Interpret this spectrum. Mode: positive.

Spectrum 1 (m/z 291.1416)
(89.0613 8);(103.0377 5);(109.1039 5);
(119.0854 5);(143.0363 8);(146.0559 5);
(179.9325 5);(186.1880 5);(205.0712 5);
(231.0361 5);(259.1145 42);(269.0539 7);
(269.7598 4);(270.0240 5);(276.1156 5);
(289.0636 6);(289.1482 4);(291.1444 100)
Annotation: Mass differences fit CH4O to 259.1145. Small ions: 119.0854 C9H11+. Eluted at 140 s.

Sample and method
Species: Homo sapiens
Mass spectrometer: maXis impact HD
Study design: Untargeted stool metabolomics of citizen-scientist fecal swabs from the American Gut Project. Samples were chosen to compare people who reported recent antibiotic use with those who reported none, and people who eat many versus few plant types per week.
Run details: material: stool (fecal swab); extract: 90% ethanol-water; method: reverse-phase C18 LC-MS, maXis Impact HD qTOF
Title: American Gut Phase 1 - Metabolomics
